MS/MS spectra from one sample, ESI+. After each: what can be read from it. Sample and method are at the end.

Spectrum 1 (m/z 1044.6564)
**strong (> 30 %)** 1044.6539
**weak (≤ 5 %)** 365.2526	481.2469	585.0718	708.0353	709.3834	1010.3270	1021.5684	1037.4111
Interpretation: Best ion formula, uncertain: C52H91N7NaO13+. A better scan would help confirm this. Eluted at 3.0 min.

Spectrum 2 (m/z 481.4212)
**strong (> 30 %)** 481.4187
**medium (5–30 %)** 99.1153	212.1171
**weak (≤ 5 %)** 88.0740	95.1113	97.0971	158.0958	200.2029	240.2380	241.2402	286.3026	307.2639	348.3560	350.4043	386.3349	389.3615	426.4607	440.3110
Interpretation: Fragments with one fitting formula: 99.1153 C7H15+, 88.0740 C4H10NO+. Eluted at 3.5 min.

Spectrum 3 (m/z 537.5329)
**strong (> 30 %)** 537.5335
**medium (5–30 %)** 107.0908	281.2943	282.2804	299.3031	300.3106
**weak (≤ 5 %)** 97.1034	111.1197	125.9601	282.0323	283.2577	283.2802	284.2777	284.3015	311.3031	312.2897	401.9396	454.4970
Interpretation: Likely formula C34H68N2O2 ([M+H]+, ion C34H69N2O2+). Confidence 0.78. Eluted at 3.7 min.
Ranked candidates for C34H68N2O2 [M+H]+: N-[2-(hexadecanoylamino)ethyl]hexadecanamide, CCCCCCCCCCCCCCCC(=O)NCCNC(=O)CCCCCCCCCCCCCCC: 0.35 | 2-hexyl-N-[2-(2-hexyldecanoylamino)ethyl]decanamide, CCCCCCCCC(CCCCCC)C(=O)NCCNC(=O)C(CCCCCC)CCCCCCCC: 0.05 | other: 0.60
Fragment ions: 281.2943 = C18H37N2+ | 282.2804 = C18H36NO+ | 299.3031 = C18H39N2O+ | 311.3031 = C19H39N2O+ | 312.2897 = C19H38NO2+ | 454.4970 = C30H64NO+ (loss of C4H5NO) | 537.5335 = precursor

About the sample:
Organism or sample type: Antarctic bacteria
Mass spectrometer: Agilent QTOF
Preparation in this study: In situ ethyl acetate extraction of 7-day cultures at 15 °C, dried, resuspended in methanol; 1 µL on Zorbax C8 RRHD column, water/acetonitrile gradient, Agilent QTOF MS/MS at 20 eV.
Treatment: sodium nitroprusside (SNP)
Medium: IMA
Project: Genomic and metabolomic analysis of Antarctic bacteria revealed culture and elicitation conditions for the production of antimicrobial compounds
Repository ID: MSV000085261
